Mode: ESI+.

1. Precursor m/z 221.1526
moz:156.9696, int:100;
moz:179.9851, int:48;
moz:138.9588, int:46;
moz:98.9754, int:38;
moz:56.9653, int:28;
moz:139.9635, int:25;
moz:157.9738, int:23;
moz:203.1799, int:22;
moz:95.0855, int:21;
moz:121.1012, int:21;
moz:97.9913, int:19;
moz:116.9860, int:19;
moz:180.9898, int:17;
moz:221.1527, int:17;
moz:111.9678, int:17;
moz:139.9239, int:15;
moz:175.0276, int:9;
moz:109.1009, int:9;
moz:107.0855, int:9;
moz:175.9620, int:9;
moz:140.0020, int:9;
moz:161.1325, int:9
Best ion formula, uncertain: C14H21O2+. This spectrum alone may not be enough to confirm it. Much of the strong signal is not assigned to this ion. tR 326 s.

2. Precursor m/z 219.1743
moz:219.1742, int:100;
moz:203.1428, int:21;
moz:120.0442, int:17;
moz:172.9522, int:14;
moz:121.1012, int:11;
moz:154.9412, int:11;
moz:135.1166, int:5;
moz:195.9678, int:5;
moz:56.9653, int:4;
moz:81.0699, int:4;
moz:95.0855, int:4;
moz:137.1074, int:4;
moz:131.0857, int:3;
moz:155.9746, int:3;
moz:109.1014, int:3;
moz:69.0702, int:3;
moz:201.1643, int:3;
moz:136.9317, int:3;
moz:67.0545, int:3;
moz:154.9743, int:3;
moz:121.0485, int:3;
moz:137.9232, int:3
Ion formula C15H23O+; adduct and structure open. tR 338 s.

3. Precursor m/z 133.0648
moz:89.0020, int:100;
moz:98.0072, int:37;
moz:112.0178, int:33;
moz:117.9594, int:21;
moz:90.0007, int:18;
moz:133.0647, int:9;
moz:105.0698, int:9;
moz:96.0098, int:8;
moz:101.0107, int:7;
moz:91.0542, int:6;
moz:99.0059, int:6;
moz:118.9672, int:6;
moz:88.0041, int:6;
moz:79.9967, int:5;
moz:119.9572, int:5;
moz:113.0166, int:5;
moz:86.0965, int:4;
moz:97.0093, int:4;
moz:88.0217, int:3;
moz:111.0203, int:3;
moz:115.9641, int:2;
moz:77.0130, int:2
Ion formula C9H9O+; adduct and structure open. May be an in-source fragment. Much of the strong signal is not assigned to this ion. tR 357 s.

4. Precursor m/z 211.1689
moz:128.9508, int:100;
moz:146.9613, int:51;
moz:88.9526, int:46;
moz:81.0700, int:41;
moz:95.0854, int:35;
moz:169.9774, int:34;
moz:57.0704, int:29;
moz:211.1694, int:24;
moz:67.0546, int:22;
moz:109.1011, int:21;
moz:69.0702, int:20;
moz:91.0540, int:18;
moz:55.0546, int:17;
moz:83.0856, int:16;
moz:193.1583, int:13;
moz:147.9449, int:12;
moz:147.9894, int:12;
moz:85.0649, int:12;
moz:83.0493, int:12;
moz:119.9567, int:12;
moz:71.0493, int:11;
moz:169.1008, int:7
Best ion formula, uncertain: C13H23O2+. tR 361 s.

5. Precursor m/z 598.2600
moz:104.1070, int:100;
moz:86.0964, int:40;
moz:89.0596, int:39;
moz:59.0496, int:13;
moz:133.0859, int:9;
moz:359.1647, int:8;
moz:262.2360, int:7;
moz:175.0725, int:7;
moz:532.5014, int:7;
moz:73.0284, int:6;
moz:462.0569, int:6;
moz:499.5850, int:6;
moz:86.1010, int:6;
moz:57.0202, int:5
Small ions: 133.0859 C6H13O3+, 104.1070 C5H14NO+, 89.0596 C4H9O2+, 86.0964 C5H12N+, 73.0284 C3H5O2+, 59.0496 C3H7O+. Candidate ion formulas, none certain: C27H40N3O12+ (score 0.16, explains 71%). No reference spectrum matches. tR 367 s.

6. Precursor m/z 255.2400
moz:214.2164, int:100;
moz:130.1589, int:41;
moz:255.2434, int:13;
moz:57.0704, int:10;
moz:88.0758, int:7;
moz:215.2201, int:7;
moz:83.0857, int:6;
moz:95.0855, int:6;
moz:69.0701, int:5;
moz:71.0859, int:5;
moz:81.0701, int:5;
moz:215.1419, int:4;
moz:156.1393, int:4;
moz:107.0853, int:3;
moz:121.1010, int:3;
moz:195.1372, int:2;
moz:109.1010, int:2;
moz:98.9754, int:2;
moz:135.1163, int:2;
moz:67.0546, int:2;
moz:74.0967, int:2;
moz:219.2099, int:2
Small ions: 130.1589 C8H20N+. No formula scored well. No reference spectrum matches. tR 379 s.

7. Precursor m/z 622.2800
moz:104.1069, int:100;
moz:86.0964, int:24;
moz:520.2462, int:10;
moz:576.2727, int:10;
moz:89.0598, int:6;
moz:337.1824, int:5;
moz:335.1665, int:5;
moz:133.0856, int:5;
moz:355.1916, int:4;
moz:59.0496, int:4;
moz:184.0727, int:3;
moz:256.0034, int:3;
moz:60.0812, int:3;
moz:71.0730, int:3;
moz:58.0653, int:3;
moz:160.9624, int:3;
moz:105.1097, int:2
Candidate ion formulas, none certain: C38H40NO7+ (score 0.65, explains 89%). If right, neutral C38H39NO7, [M+H]+. Under C38H40NO7+: assigned ions: 576.2727 C37H38NO5+, 104.1069 C5H14NO+, 86.0964 C5H12N+. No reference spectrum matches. tR 385 s.

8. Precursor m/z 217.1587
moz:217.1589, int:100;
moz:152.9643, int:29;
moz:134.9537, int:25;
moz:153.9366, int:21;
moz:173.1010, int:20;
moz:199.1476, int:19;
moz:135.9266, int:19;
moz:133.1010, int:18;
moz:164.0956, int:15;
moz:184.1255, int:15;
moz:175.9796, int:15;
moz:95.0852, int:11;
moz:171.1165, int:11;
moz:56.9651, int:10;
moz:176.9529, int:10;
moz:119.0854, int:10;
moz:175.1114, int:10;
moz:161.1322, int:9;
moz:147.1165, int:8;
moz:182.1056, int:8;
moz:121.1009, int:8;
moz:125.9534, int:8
Best ion formula, uncertain: C15H21O+. May be an in-source fragment. tR 393 s.

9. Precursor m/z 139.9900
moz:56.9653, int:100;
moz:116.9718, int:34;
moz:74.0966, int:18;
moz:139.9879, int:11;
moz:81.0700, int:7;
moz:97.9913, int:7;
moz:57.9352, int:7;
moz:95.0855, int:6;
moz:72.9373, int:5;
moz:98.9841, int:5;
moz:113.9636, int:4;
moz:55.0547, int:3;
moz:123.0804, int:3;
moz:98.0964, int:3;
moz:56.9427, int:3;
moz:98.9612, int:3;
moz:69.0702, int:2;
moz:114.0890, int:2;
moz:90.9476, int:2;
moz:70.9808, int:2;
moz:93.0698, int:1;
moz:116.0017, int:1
Likely inorganic or metal-containing ion. tR 439 s.

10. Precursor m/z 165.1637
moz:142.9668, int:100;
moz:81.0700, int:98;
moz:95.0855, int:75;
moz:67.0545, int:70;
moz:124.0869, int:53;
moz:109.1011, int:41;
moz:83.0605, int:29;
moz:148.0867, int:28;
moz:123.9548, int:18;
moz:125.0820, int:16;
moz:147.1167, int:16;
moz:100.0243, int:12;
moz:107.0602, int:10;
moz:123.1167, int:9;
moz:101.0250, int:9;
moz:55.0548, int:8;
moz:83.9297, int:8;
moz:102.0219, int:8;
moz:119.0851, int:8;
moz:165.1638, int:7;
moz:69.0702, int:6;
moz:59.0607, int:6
Ion formula C12H21+; adduct and structure open. tR 439 s.
Annotated peaks: 55.0548 C4H7+ | 67.0545 C5H7+ (C7H14 lost) | 69.0702 C5H9+ (C7H12 lost) | 81.0700 C6H9+ (C6H12 lost) | 95.0855 C7H11+ (C5H10 lost) | 109.1011 C8H13+ (C4H8 lost) | 123.1167 C9H15+ (C3H6 lost) | 165.1638 C12H21+ (precursor)

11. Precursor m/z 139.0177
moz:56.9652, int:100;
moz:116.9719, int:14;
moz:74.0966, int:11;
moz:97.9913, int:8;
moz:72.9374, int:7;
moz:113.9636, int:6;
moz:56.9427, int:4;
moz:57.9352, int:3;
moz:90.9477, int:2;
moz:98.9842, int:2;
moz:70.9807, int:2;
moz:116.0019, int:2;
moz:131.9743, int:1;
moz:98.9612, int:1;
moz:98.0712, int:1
Likely inorganic or metal-containing ion. tR 451 s.

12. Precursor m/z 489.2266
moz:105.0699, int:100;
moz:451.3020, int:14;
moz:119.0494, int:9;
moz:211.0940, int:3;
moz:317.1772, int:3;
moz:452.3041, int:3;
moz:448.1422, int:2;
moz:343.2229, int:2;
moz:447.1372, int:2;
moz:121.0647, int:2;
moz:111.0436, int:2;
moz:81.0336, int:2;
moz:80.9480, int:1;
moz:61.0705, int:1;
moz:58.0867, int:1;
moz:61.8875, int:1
Small ions: 105.0699 C8H9+. Candidate ion formulas, none certain: C25H38NaO6S+ (score 0.10, explains 63%). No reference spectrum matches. tR 452 s.

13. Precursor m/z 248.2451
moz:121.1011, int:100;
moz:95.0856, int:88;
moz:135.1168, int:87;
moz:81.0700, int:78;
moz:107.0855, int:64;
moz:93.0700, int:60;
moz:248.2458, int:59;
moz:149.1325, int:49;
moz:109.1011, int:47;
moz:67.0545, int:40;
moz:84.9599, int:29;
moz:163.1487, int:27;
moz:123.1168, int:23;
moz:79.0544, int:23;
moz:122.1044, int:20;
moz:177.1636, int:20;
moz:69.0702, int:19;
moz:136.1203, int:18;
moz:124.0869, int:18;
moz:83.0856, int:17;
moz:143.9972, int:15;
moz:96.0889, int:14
Best ion formula, uncertain: C18H31+. The selected precursor is its M+1 isotope peak. tR 476 s.

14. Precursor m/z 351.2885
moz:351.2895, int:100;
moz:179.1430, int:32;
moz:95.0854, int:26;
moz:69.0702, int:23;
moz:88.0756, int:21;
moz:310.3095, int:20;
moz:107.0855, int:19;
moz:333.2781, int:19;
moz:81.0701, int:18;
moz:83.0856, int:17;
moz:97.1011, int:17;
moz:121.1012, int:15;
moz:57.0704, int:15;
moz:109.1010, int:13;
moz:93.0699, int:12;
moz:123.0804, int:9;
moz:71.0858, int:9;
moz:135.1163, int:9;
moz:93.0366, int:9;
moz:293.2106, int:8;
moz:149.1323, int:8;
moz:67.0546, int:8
Tentatively 3,4-Dimethyl-5-pentyl-2-furanundecanoic acid, CCCCCc1oc(CCCCCCCCCCC(=O)O)c(C)c1C or a related isomer (C22H38O3, [M+H]+). tR 512 s.
Annotated peaks: 57.0704 C4H9+ | 67.0546 C5H7+ | 69.0702 C5H9+ | 71.0858 C5H11+ | 81.0701 C6H9+ | 83.0856 C6H11+ | 93.0699 C7H9+ | 95.0854 C7H11+ | 97.1011 C7H13+ | 107.0855 C8H11+ | 109.1010 C8H13+ | 121.1012 C9H13+ | 123.0804 C8H11O+ | 135.1163 C10H15+ | 149.1323 C11H17+ | 179.1430 C12H19O+ | 293.2106 C18H29O3+ (C4H10 lost) | 333.2781 C22H37O2+ (H2O lost) | 351.2895 C22H39O3+ (precursor)
Candidates for C22H38O3 [M+H]+, with the chance of each: 3,4-Dimethyl-5-pentyl-2-furanundecanoic acid, CCCCCc1oc(CCCCCCCCCCC(=O)O)c(C)c1C 0.56 | 11-(5-hexyl-4-methylfuran-2-yl)undecanoic acid, CCCCCCc1oc(CCCCCCCCCCC(=O)O)cc1C 0.03 | other 0.41

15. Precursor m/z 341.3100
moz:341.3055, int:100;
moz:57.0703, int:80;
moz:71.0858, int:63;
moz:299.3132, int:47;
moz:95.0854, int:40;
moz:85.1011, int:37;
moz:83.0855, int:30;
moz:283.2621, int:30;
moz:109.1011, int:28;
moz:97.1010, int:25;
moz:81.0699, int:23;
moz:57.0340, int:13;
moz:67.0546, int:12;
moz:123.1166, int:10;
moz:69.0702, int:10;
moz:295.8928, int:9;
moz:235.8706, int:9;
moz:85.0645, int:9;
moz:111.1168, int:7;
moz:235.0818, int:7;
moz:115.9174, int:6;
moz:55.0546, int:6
Small ions: 123.1166 C9H15+, 111.1168 C8H15+, 109.1011 C8H13+, 97.1010 C7H13+, 95.0854 C7H11+, 85.1011 C6H13+, 85.0645 C5H9O+, 83.0855 C6H11+, 81.0699 C6H9+, 71.0858 C5H11+, 69.0702 C5H9+, 67.0546 C5H7+, 57.0703 C4H9+, 57.0340 C3H5O+, 55.0546 C4H7+. No formula scored well. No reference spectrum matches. tR 521 s.

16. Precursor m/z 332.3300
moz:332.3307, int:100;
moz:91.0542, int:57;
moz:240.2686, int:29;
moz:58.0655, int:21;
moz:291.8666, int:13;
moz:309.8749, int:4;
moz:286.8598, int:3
Tentatively Benzyl-dimethyl-tetradecylammonium, CCCCCCCCCCCCCC[N+](C)(C)Cc1ccccc1 or a related isomer (C23H42N, [M]+). tR 558 s.
Annotated peaks: 58.0655 C3H8N+ | 91.0542 C7H7+ | 240.2686 C16H34N+ (C7H8 lost) | 332.3307 C23H42N+ (precursor)
Candidates for C23H42N [M]+, with the chance of each: Benzyl-dimethyl-tetradecylammonium, CCCCCCCCCCCCCC[N+](C)(C)Cc1ccccc1 0.52 | other 0.48

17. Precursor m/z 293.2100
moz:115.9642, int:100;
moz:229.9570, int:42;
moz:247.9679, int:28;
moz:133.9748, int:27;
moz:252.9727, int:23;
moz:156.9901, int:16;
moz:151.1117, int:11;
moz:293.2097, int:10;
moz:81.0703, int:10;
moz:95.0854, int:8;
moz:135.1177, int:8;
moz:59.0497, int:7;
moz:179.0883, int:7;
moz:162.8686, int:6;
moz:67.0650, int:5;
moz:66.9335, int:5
Small ions: 151.1117 C10H15O+, 95.0854 C7H11+, 81.0703 C6H9+, 59.0497 C3H7O+. No formula scored well. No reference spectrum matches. tR 567 s.

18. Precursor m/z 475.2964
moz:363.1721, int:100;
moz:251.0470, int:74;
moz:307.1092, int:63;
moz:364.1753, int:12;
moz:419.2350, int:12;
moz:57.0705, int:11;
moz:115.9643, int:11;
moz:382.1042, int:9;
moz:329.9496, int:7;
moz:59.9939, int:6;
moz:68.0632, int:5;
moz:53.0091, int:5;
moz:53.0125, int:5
Tentatively bis(2,4-ditert-butylphenyl) hydrogen phosphate, CC(C)(C)c1ccc(OP(=O)(O)Oc2ccc(C(C)(C)C)cc2C(C)(C)C)c(C(C)(C)C)c1 (C28H43O4P, [M+H]+). Likely class: Organic phosphoric acids and derivatives. tR 592 s.
Annotated peaks: 57.0705 C4H9+ | 251.0470 C12H12O4P+ | 307.1092 C16H20O4P+ | 363.1721 C20H28O4P+ | 419.2350 C24H36O4P+ (C4H8 lost)
Candidates for C28H43O4P [M+H]+, with the chance of each: bis(2,4-ditert-butylphenyl) hydrogen phosphate, CC(C)(C)c1ccc(OP(=O)(O)Oc2ccc(C(C)(C)C)cc2C(C)(C)C)c(C(C)(C)C)c1 0.57 | other 0.43

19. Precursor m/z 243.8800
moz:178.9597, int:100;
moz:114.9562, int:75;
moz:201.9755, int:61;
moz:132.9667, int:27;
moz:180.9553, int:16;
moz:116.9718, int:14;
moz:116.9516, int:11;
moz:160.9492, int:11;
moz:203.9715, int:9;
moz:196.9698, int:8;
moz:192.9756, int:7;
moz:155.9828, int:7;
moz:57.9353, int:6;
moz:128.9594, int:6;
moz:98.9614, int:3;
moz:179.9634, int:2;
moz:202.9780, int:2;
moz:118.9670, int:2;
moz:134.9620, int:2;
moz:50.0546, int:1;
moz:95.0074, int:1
Likely inorganic or metal-containing ion. tR 618 s.

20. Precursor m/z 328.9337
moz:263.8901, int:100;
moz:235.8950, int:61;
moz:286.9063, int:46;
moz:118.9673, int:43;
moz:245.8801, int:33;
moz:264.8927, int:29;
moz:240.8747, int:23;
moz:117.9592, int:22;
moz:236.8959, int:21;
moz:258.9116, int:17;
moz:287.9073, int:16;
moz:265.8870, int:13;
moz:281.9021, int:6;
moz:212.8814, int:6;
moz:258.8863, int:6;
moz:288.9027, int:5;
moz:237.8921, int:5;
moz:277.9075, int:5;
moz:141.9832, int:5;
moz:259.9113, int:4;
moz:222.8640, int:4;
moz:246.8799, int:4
Likely inorganic or metal-containing ion. tR 626 s.

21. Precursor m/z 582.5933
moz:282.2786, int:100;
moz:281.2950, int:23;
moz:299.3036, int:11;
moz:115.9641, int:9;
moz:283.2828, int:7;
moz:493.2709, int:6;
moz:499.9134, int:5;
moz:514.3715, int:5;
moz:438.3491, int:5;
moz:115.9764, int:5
Tentatively N-[2-(hexadecanoylamino)ethyl]octadecanamide, CCCCCCCCCCCCCCCCCC(=O)NCCNC(=O)CCCCCCCCCCCCCCC or a related isomer (C36H72N2O2, [M+NH4]+). This scan alone may not settle the call. tR 672 s.
Annotated peaks: 281.2950 C18H37N2+ | 282.2786 C18H36NO+
Candidates for C36H72N2O2 [M+NH4]+, with the chance of each: N-[2-(hexadecanoylamino)ethyl]octadecanamide, CCCCCCCCCCCCCCCCCC(=O)NCCNC(=O)CCCCCCCCCCCCCCC 0.59 | other 0.41

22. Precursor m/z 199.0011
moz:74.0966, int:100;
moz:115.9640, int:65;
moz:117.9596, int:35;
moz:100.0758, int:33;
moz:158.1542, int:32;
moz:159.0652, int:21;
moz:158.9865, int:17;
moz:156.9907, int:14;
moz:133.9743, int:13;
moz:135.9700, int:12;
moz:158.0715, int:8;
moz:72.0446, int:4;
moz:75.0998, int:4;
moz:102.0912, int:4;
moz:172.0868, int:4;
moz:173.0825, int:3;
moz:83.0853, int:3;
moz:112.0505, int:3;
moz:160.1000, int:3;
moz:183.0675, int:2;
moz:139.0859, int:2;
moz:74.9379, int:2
Mass differences fit C2H2O to 156.9907. No formula scored well. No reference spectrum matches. tR 702 s.

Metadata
Source: Mus musculus
Instrument: Q Exactive
Treatment: sleep deprivation
Method: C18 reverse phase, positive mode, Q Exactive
Material: serum
Extract: methanol-water (4:1)
Strain: C57BL/6N
Project: ONR Primary - plasma
